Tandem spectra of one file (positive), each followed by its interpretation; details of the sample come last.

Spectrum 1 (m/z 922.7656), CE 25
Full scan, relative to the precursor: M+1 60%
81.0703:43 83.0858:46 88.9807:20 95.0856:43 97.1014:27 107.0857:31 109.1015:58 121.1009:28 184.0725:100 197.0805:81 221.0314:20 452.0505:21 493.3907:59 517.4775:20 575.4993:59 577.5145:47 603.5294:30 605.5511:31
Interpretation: By mass alone: 121.1009 C9H13+, 109.1015 C8H13+, 107.0857 C8H11+, 97.1014 C7H13+, 95.0856 C7H11+, 83.0858 C6H11+, 81.0703 C6H9+. Eluted at 982 s.

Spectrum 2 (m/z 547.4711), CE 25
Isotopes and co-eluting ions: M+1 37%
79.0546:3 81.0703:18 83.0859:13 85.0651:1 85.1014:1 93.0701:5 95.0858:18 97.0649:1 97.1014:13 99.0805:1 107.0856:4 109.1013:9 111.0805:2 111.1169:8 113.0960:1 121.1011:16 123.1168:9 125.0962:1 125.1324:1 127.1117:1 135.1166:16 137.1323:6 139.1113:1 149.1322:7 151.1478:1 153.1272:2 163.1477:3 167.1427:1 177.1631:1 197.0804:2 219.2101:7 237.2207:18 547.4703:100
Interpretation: Assigned ions: 237.2207 C16H29O+, 135.1166 C10H15+, 121.1011 C9H13+, 95.0858 C7H11+, 83.0859 C6H11+, 81.0703 C6H9+. Ion formula probably C35H63O4+. Eluted at 982 s.

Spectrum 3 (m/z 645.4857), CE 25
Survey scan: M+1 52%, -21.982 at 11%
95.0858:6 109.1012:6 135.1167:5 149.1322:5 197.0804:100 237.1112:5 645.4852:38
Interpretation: Ion formula probably C41H66NaO4+. Another ion of the same compound would help confirm this. Eluted at 983 s.

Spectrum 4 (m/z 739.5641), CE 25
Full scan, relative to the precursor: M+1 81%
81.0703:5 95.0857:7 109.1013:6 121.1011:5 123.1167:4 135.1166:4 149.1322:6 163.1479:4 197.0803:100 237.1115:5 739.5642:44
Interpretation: By mass alone: 149.1322 C11H17+, 109.1013 C8H13+, 95.0857 C7H11+. Eluted at 983 s.

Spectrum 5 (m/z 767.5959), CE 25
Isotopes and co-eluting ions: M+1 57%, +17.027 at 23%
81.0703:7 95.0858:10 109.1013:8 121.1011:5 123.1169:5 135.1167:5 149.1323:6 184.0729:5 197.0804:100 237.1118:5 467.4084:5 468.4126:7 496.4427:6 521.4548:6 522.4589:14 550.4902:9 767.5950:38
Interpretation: By mass alone: 149.1323 C11H17+, 121.1011 C9H13+, 109.1013 C8H13+, 95.0858 C7H11+, 81.0703 C6H9+. Eluted at 983 s.

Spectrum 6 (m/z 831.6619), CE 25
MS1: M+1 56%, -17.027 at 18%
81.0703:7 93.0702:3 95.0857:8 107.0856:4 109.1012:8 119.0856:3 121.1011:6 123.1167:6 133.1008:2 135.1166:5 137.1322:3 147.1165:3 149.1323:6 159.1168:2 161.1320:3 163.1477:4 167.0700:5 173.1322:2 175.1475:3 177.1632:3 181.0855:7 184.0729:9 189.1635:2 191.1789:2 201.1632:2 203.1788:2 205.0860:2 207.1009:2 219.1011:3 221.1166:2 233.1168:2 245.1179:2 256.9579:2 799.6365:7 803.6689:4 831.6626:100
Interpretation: Neutral losses: CO to 803.6689, CH4O to 799.6365. By mass alone: 149.1323 C11H17+, 135.1166 C10H15+, 123.1167 C9H15+, 121.1011 C9H13+, 109.1012 C8H13+, 107.0856 C8H11+, 95.0857 C7H11+, 81.0703 C6H9+. Eluted at 983 s.

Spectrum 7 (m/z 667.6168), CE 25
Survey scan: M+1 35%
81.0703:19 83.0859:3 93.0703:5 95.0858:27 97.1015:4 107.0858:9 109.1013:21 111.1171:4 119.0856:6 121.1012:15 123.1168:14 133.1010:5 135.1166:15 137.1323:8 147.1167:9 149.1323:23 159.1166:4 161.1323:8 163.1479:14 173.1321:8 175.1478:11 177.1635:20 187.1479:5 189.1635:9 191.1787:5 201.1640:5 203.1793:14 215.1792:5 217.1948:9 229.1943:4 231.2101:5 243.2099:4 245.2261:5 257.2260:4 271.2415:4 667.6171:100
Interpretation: Candidate ion formulas, none certain: C49H79+ 0.65. If right, neutral C49H78, [M+H]+. Assuming C49H79+: assigned ions: 177.1635 C13H21+, 149.1323 C11H17+, 109.1013 C8H13+, 95.0858 C7H11+. Eluted at 984 s.

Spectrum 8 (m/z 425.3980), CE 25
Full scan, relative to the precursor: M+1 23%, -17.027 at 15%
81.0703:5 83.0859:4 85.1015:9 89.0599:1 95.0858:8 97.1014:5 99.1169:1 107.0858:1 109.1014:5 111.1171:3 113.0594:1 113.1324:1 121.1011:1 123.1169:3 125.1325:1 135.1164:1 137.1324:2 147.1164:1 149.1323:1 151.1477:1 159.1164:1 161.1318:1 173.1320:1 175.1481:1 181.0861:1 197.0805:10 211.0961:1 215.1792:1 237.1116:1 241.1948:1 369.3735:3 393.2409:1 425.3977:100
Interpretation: Assigned ions: 109.1014 C8H13+, 95.0858 C7H11+, 85.1015 C6H13+, 81.0703 C6H9+. Composition C27H53O3+; not identified further. Eluted at 984 s.

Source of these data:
Species: Homo sapiens
Mass spectrometer: ABI Sciex 6600 TripleTOF
Material: Cultured cells
Genotype: circLARP2 knockout
Strain: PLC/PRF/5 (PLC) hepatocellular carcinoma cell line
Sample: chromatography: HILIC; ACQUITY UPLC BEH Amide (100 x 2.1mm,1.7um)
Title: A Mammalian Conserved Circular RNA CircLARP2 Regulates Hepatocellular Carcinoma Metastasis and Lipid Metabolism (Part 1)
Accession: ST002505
